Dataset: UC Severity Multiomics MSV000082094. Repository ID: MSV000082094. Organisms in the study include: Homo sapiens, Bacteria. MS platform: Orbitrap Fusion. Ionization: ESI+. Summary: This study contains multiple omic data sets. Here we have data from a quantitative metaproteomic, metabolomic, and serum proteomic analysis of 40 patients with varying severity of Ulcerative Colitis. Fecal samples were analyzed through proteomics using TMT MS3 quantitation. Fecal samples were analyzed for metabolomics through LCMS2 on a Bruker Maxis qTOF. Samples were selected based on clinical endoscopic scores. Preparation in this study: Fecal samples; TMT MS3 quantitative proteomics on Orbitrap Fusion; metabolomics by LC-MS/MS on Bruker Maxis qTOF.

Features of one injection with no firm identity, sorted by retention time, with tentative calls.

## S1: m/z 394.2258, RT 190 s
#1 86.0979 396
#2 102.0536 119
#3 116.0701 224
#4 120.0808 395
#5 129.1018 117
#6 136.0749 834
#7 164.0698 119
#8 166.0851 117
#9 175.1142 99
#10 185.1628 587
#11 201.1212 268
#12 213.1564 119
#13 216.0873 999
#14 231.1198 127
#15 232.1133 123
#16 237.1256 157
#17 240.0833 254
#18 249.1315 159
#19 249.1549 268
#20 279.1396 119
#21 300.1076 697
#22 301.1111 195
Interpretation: Fragments with one fitting formula: 120.0808 C8H10N+, 116.0701 C5H10NO2+, 102.0536 C4H8NO2+. No formula scored well. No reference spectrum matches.

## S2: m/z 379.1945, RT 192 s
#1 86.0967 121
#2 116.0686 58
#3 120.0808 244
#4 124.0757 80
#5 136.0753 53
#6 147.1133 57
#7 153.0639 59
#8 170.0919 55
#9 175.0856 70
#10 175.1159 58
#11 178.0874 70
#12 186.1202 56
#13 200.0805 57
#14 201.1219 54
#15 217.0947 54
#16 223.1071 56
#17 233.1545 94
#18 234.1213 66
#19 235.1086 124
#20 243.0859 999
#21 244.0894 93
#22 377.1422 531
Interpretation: Fragments with one fitting formula: 120.0808 C8H10N+, 86.0967 C5H12N+. No formula scored well. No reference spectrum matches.

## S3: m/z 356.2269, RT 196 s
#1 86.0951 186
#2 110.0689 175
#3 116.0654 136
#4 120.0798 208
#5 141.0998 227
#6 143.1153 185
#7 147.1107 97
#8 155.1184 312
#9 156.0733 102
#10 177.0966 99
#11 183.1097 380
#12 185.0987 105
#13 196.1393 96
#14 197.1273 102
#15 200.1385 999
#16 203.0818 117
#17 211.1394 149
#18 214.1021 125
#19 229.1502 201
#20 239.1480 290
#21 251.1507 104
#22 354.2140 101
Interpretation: Fragments with one fitting formula: 155.1184 C8H15N2O+, 86.0951 C5H12N+. No formula scored well. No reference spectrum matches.

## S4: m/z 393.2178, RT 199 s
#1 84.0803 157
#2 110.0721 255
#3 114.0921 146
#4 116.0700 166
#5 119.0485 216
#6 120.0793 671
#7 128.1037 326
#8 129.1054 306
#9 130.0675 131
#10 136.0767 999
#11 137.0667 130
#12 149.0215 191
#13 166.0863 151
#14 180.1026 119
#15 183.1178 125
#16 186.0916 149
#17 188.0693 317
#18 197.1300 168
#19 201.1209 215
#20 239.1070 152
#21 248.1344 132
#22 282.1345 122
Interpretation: Fragments with one fitting formula: 116.0700 C5H10NO2+, 114.0921 C6H12NO+, 84.0803 C5H10N+. No formula scored well. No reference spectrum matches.

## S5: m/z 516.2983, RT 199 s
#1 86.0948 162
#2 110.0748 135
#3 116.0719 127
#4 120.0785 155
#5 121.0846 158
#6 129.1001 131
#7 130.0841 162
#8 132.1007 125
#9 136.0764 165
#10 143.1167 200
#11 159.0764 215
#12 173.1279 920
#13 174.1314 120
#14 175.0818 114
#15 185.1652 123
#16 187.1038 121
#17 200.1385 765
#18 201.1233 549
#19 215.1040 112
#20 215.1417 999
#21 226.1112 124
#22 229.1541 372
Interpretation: Fragments with one fitting formula: 121.0846 C5H13O3+, 86.0948 C5H12N+. No formula scored well. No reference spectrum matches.

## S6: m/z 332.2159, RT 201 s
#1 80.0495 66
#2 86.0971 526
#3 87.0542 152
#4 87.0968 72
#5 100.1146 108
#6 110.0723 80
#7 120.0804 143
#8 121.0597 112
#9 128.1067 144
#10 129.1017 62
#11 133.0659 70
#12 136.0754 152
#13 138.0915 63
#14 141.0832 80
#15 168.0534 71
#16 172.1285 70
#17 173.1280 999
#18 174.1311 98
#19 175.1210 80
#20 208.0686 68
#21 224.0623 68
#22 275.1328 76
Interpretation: Best ion formula, uncertain: C15H30N3O5+. Confidence 0.57.
Chance of each structure for C15H29N3O5 [M+H]+: 19% Ser-Leu-Leu, CC(C)CC(NC(=O)C(CC(C)C)NC(=O)C(N)CO)C(=O)O; 13% Ser-Ile-Ile, CCC(C)C(NC(=O)C(NC(=O)C(N)CO)C(C)CC)C(=O)O; 5% Ser-Ile-Leu, CCC(C)C(NC(=O)C(N)CO)C(=O)NC(CC(C)C)C(=O)O; 4% Thr-Val-Ile, CCC(C)C(NC(=O)C(NC(=O)C(N)C(C)O)C(C)C)C(=O)O; 3% Ser-Leu-Ile, CCC(C)C(NC(=O)C(CC(C)C)NC(=O)C(N)CO)C(=O)O; 56% other
Fragment ions: 175.1210 C11H15N2+ (loss of C4H15NO5); 173.1280 C8H17N2O2+ (loss of C7H13NO3); 138.0915 C8H12NO+ (loss of C7H18N2O4); 136.0754 C8H10NO+ (loss of C7H20N2O4); 129.1017 C6H13N2O+; 128.1067 C7H14NO+; 121.0597 C3H9N2O3+; 120.0804 C8H10N+; 87.0542 C3H7N2O+; 86.0971 C5H12N+; 80.0495 C5H6N+

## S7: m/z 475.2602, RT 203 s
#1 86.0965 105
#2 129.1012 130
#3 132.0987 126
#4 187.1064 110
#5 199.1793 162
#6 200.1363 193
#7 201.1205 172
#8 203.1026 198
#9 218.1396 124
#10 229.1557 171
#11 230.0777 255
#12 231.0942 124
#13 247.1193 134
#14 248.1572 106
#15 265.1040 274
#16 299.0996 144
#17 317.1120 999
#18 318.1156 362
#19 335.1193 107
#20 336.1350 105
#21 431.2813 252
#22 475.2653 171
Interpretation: Fragments with one fitting formula: 86.0965 C5H12N+. No formula scored well. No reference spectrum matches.

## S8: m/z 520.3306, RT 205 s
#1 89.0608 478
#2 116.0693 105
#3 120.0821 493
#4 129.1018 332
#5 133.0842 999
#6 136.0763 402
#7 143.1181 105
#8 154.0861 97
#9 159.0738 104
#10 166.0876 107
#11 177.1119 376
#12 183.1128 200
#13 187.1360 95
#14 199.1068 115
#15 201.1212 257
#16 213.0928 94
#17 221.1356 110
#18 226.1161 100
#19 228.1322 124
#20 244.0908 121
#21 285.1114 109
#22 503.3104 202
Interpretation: Ion formula C22H50NO12+; adduct and structure open. A better scan would help confirm this.

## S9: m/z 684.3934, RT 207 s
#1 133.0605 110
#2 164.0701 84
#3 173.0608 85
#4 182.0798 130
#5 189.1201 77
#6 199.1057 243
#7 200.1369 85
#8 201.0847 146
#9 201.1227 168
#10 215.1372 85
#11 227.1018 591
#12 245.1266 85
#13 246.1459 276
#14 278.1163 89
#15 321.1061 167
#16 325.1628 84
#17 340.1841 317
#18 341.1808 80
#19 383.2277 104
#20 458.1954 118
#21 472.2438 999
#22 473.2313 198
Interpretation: C31H54N7O10+; most likely C31H53N7O10 as [M+H]+. No structure assigned. A better scan would help confirm this. Confidence 0.77.
Fragment ions: 473.2313 C19H33N6O8+; 458.1954 C17H28N7O8+; 278.1163 C18H16NO2+; 245.1266 C14H17N2O2+; 215.1372 C10H19N2O3+; 201.1227 C9H17N2O3+; 182.0798 C9H12NO3+; 164.0701 C9H10NO2+; 133.0605 C4H9N2O3+

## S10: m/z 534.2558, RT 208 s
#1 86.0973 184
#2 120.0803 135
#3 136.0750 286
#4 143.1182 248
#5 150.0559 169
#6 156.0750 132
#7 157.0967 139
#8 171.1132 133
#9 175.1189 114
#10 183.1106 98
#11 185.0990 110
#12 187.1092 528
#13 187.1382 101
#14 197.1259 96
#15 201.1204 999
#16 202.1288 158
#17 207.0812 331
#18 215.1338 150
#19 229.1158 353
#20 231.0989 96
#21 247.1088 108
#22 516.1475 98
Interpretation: Fragments with one fitting formula: 143.1182 C7H15N2O+, 120.0803 C8H10N+, 86.0973 C5H12N+. No formula scored well. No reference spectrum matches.

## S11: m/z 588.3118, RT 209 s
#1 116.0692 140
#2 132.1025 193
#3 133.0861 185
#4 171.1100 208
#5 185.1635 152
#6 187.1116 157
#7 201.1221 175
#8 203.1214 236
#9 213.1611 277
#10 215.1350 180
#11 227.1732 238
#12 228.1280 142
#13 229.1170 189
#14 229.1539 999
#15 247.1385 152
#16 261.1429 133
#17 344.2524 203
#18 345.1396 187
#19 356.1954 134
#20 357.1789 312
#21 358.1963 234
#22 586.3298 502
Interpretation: Fragments with one fitting formula: 133.0861 C6H13O3+, 132.1025 C6H14NO2+, 116.0692 C5H10NO2+. No formula scored well. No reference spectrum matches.

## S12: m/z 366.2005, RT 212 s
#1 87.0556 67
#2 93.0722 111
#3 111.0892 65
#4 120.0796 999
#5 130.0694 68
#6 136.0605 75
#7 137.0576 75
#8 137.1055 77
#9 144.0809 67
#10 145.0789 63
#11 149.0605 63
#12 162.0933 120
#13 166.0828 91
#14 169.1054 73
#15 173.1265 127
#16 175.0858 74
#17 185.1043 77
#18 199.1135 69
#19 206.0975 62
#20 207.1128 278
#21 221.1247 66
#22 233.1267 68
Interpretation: Fragments with one fitting formula: 144.0809 C10H10N+, 87.0556 C3H7N2O+. No formula scored well. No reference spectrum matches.

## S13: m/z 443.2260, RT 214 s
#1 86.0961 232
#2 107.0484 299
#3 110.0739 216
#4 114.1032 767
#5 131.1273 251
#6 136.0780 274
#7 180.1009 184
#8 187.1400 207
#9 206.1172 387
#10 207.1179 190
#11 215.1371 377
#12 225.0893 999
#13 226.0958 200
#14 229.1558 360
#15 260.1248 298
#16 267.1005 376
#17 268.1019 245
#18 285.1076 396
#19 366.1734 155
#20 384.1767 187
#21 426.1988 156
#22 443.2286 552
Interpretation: Best ion formula, uncertain: C23H31N4O5+. Confidence 0.55.
Fragment ions: 443.2286 precursor; 426.1988 C23H28N3O5+ (loss of NH3); 384.1767 C22H26NO5+ (loss of CH5N3); 285.1076 C15H15N3O3+•; 267.1005 C17H15O3+ (loss of C6H16N4O2); 260.1248 C10H18N3O5+ (loss of C13H13N); 229.1558 C14H19N3+•; 226.0958 C13H12N3O+; 225.0893 C15H13O2+; 215.1371 C10H19N2O3+; 206.1172 C12H16NO2+; 180.1009 C10H14NO2+; 107.0484 C7H7O+; 86.0961 C5H12N+

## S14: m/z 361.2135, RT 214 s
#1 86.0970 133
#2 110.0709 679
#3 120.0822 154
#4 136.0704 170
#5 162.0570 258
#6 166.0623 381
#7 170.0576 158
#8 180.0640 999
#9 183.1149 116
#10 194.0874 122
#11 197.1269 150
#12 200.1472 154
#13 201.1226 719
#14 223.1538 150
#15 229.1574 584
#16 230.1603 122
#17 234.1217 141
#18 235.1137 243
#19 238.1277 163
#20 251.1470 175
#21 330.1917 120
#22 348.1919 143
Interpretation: Fragments with one fitting formula: 86.0970 C5H12N+. Ranked ion formulas (unconfirmed): C17H33N2O4S+ (77% of fragment height). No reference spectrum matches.

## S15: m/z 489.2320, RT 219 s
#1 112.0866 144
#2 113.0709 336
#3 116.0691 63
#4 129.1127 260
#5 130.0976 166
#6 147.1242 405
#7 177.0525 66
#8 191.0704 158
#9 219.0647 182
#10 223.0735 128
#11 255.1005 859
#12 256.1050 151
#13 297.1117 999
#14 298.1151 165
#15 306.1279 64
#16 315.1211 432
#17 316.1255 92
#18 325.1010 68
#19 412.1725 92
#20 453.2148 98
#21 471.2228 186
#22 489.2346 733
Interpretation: Neutral losses: H2O to 471.2228. Fragments with one fitting formula: 147.1242 C5H15N4O+, 116.0691 C5H10NO2+, 113.0709 C5H9N2O+. Ranked ion formulas (unconfirmed): C24H33N4O7+ (100% of fragment height). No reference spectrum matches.

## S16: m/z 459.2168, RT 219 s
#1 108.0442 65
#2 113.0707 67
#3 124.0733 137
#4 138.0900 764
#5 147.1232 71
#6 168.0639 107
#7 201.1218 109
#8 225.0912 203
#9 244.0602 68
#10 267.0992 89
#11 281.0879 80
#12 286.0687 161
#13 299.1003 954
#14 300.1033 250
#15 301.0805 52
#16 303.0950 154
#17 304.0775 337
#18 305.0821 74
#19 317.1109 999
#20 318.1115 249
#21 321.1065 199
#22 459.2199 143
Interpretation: Fragments with one fitting formula: 147.1232 C5H15N4O+, 113.0707 C5H9N2O+. No formula scored well. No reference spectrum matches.

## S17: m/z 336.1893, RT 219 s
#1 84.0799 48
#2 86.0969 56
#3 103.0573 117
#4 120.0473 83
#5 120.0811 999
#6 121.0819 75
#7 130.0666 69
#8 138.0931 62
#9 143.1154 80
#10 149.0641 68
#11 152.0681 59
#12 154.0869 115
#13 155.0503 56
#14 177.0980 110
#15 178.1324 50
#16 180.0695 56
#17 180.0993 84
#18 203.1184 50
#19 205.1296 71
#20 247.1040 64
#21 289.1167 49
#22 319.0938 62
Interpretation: C17H26N3O4+; most likely C17H25N3O4 as [M+H]+. No structure assigned. Confidence 0.87.
Chance of each structure for C17H25N3O4 [M+H]+: 14% Phe-Gly-Leu, CC(C)CC(NC(=O)CNC(=O)C(N)Cc1ccccc1)C(=O)O; 14% Phe-Gly-Ile, CCC(C)C(NC(=O)CNC(=O)C(N)Cc1ccccc1)C(=O)O; 7% Gly-Phe-Leu, CC(C)CC(NC(=O)C(Cc1ccccc1)NC(=O)CN)C(=O)O; 4% Phe-Ile-Gly, CCC(C)C(NC(=O)C(N)Cc1ccccc1)C(=O)NCC(=O)O; 4% Phe-Leu-Gly, CC(C)CC(NC(=O)C(N)Cc1ccccc1)C(=O)NCC(=O)O; 57% other
Fragment ions: 203.1184 C12H15N2O+ (loss of C5H11NO3); 178.1324 C10H16N3+ (loss of C7H10O4); 120.0811 C8H10N+; 86.0969 C5H12N+; 84.0799 C5H10N+

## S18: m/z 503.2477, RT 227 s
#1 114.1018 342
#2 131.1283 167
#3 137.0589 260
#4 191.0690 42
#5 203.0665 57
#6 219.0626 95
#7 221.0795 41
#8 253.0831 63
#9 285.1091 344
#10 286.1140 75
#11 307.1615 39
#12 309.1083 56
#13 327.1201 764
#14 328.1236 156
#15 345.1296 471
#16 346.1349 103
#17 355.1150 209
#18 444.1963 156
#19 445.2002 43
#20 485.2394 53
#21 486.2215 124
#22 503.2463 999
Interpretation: C25H35N4O7+; most likely C25H34N4O7 as [M+H]+. No structure assigned. Confidence 0.73.
Fragment ions: 503.2463 precursor; 486.2215 C25H32N3O7+ (loss of NH3); 485.2394 C25H33N4O6+ (loss of H2O); 444.1963 C22H28N4O6+•; 355.1150 C20H19O6+ (loss of C5H16N4O); 345.1296 C19H21O6+ (loss of C6H14N4O); 327.1201 C19H19O5+ (loss of C6H16N4O2); 309.1083 C14H17N2O6+ (loss of C11H18N2O); 203.0665 C7H11N2O5+; 191.0690 C11H11O3+; 137.0589 C8H9O2+; 131.1283 C5H15N4+; 114.1018 C5H12N3+

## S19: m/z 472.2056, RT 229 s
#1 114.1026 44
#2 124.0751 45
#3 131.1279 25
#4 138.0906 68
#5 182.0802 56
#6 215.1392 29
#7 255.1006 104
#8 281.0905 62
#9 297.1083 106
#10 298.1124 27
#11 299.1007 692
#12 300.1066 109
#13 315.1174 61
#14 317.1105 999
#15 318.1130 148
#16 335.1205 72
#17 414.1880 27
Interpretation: Best ion formula, uncertain: C24H30N3O7+. Confidence 0.51.
Fragment ions: 335.1205 C16H19N2O6+ (loss of C8H11NO); 317.1105 C16H17N2O5+ (loss of C8H13NO2); 315.1174 C13H19N2O7+ (loss of C11H11N); 299.1007 C16H15N2O4+ (loss of C8H15NO3); 297.1083 C13H17N2O6+ (loss of C11H13NO); 281.0905 C16H13N2O3+ (loss of C8H17NO4); 255.1006 C16H15O3+; 182.0802 C9H12NO3+; 138.0906 C8H12NO+; 124.0751 C7H10NO+; 114.1026 C5H12N3+

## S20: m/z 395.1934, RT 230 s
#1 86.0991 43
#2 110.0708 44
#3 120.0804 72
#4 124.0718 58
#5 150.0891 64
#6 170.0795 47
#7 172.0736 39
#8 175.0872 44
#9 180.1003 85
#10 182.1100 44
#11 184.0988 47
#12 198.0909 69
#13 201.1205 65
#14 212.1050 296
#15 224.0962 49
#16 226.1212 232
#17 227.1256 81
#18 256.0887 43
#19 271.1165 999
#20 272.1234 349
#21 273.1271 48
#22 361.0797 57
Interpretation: Best ion formula, uncertain: C23H27N2O4+. A better scan would help confirm this. Some main peaks are unassigned, so the spectrum may be mixed.

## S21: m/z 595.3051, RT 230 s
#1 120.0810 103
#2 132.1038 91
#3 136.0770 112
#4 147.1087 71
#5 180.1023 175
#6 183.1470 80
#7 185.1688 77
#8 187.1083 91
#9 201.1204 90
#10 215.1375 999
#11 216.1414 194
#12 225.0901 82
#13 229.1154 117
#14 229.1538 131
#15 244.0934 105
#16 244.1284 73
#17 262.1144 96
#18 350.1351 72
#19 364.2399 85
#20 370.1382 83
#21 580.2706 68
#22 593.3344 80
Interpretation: Fragments with one fitting formula: 120.0810 C8H10N+. No formula scored well. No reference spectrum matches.

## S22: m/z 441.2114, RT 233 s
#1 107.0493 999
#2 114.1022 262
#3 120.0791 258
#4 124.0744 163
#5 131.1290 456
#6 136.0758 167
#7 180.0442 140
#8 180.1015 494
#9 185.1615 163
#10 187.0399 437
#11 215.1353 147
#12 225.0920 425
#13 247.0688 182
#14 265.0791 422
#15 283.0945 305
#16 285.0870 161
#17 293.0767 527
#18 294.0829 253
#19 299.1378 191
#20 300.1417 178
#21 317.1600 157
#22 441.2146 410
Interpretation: Fragments with one fitting formula: 136.0758 C8H10NO+, 131.1290 C5H15N4+, 107.0493 C7H7O+. No formula scored well. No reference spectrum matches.
